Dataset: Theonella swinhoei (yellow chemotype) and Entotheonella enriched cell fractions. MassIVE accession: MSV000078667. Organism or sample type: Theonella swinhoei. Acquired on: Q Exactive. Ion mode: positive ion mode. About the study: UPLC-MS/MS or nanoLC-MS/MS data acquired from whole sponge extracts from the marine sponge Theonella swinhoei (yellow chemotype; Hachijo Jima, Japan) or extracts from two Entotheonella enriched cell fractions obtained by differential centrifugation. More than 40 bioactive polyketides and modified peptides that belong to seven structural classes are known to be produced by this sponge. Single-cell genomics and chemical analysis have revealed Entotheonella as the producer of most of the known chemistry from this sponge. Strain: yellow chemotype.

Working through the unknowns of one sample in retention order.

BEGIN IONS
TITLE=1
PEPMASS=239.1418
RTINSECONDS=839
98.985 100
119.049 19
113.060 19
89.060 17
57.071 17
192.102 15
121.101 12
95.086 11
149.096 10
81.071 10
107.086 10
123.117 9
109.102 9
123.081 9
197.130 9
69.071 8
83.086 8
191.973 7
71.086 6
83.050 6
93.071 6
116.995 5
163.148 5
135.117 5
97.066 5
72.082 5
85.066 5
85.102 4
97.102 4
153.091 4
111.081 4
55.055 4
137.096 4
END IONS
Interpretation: By mass alone: 163.148 C12H19+, 123.117 C9H15+, 121.101 C9H13+, 109.102 C8H13+, 107.086 C8H11+, 95.086 C7H11+, 93.071 C7H9+, 89.060 C4H9O2+, 83.086 C6H11+, 83.050 C5H7O+, 81.071 C6H9+, 71.086 C5H11+, 69.071 C5H9+, 57.071 C4H9+. Commonly read as 89.060 (polyethylene glycol unit), though other structures fit. Candidate ion formulas, none certain: C10H24O4P+, score 0.22. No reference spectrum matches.

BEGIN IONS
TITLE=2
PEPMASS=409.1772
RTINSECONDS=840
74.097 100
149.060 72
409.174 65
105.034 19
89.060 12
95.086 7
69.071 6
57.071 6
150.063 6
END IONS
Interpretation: By mass alone: 95.086 C7H11+, 89.060 C4H9O2+, 74.097 C4H12N+, 69.071 C5H9+, 57.071 C4H9+. Candidate ion formulas, none certain: C23H25N2O5+, score 0.13. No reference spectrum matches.

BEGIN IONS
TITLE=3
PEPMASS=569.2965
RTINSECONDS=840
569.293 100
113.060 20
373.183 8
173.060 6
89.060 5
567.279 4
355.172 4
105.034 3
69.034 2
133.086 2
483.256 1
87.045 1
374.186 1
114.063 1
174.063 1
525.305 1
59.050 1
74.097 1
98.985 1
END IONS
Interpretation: By mass alone: 89.060 C4H9O2+, 87.045 C4H7O2+, 69.034 C4H5O+. Commonly read as 89.060 (polyethylene glycol unit), though other structures fit. No confident formula. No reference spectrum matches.

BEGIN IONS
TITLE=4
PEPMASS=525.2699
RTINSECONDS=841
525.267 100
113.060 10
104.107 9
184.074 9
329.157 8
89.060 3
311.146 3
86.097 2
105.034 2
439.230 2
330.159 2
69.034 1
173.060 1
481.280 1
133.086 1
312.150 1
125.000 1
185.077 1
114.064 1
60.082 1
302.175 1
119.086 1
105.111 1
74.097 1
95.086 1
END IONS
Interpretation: By mass alone: 119.086 C9H11+, 113.060 C6H9O2+, 104.107 C5H14NO+, 89.060 C4H9O2+, 86.097 C5H12N+, 69.034 C4H5O+, 60.082 C3H10N+. Commonly read as 104.107 (choline), 89.060 (polyethylene glycol unit), though other structures fit. No confident formula. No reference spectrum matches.

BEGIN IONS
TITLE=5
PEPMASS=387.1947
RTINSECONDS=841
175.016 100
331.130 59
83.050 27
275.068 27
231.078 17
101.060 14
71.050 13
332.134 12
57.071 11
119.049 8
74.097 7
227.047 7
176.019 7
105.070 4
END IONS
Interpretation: Tentative composition C21H27N2O5+. Confidence 0.75.
Peak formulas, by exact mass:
57.071: C4H9+
71.050: C4H7O+
74.097: C4H12N+
83.050: C5H7O+
101.060: C5H9O2+
105.070: C8H9+
119.049: C8H7O+
227.047: C12H7N2O3+
231.078: C12H11N2O3+
275.068: C13H11N2O5+
331.130: C17H19N2O5+

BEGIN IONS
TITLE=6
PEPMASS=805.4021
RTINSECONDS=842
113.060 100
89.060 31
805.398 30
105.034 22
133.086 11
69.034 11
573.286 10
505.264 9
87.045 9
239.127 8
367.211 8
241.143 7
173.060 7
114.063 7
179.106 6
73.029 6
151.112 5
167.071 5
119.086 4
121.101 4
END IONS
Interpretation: By mass alone: 113.060 C6H9O2+, 89.060 C4H9O2+, 87.045 C4H7O2+, 73.029 C3H5O2+, 69.034 C4H5O+. Commonly read as 89.060 (polyethylene glycol unit), though other structures fit. No confident formula. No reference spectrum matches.

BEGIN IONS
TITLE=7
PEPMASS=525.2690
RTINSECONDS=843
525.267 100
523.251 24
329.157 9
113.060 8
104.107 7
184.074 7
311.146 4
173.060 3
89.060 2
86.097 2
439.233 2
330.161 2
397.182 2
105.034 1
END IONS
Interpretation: By mass alone: 104.107 C5H14NO+, 89.060 C4H9O2+, 86.097 C5H12N+. Commonly read as 104.107 (choline), though other structures fit. No confident formula. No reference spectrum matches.

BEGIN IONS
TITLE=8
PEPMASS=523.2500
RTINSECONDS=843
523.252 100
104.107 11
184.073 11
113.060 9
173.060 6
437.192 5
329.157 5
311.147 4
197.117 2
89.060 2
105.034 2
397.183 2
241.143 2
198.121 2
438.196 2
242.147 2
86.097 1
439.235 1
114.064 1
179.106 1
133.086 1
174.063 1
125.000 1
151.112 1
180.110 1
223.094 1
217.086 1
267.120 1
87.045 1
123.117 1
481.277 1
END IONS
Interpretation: By mass alone: 104.107 C5H14NO+, 89.060 C4H9O2+, 86.097 C5H12N+. Commonly read as 104.107 (choline), 89.060 (polyethylene glycol unit), though other structures fit. No confident formula. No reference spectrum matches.

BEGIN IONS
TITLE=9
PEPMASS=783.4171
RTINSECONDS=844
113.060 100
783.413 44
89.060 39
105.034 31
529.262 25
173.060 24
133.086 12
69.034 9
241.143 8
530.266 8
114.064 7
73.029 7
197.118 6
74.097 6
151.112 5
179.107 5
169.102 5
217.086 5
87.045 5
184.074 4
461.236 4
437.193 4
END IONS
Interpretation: By mass alone: 113.060 C6H9O2+, 89.060 C4H9O2+, 74.097 C4H12N+, 73.029 C3H5O2+, 69.034 C4H5O+. Commonly read as 89.060 (polyethylene glycol unit), though other structures fit. No confident formula. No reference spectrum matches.

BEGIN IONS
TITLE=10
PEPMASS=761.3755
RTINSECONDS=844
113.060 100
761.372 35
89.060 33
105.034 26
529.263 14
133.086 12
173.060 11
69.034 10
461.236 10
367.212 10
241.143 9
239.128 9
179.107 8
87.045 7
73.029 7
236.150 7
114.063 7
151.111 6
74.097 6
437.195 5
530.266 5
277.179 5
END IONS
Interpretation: By mass alone: 89.060 C4H9O2+, 87.045 C4H7O2+, 74.097 C4H12N+, 73.029 C3H5O2+, 69.034 C4H5O+. Commonly read as 89.060 (polyethylene glycol unit), though other structures fit. No confident formula. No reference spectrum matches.

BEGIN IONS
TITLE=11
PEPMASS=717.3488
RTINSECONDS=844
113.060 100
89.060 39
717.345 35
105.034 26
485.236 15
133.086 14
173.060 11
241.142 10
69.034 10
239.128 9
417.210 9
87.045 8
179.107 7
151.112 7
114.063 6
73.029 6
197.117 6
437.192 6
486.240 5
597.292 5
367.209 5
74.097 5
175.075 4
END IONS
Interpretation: By mass alone: 89.060 C4H9O2+, 87.045 C4H7O2+, 73.029 C3H5O2+, 69.034 C4H5O+. Commonly read as 89.060 (polyethylene glycol unit), though other structures fit. No confident formula. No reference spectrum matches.

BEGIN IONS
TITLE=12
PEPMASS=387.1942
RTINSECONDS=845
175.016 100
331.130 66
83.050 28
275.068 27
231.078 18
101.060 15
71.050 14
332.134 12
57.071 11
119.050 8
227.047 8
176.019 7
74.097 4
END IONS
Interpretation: Tentative composition C21H27N2O5+. Confidence 0.75.
Peak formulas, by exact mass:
57.071: C4H9+
71.050: C4H7O+
74.097: C4H12N+
83.050: C5H7O+
101.060: C5H9O2+
119.050: C8H7O+
227.047: C12H7N2O3+
231.078: C12H11N2O3+
275.068: C13H11N2O5+
331.130: C17H19N2O5+

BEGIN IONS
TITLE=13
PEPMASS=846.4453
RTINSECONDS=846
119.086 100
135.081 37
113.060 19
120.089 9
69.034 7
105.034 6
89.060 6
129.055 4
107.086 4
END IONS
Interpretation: Tentative composition C48H64NO12+. Another ion of the same compound would help confirm this. Confidence 0.65.
Peak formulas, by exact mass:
69.034: C4H5O+
105.034: C7H5O+
107.086: C8H11+
113.060: C6H9O2+
119.086: C9H11+
129.055: C6H9O3+
135.081: C9H11O+

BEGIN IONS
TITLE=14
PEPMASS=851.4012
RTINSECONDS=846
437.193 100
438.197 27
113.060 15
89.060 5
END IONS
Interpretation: Tentative composition C48H60NaO12+. This scan alone may not settle the call. Confidence 0.77.
Peak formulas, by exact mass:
113.060: C6H9O2+

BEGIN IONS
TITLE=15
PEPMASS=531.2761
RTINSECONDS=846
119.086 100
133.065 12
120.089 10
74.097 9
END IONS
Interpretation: By mass alone: 119.086 C9H11+, 74.097 C4H12N+. Candidate ion formulas, none certain: C21H43N2O13+, score 0.37. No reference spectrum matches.

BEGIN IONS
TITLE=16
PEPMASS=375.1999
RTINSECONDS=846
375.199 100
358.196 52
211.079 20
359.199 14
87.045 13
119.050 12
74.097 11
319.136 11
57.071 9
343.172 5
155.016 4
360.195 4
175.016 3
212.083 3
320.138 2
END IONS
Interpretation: Tentative composition C22H31O3S+. This scan alone may not settle the call. Confidence 0.74.
Ranked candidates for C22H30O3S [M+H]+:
Cc1cc(O)c(C(C)(C)C)cc1S(=O)c1cc(C(C)(C)C)c(O)cc1C, p=0.22
Cc1cc(S(=O)c2cc(C)c(O)c(C(C)(C)C)c2)cc(C(C)(C)C)c1O, p=0.11
something else, p=0.67
Peak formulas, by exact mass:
57.071: C4H9+
87.045: C4H7O2+
119.050: C8H7O+
155.016: C7H7O2S+
211.079: C11H15O2S+
319.136: C18H23O3S+
358.196: C22H30O2S+•
375.199: C22H31O3S+ (precursor)
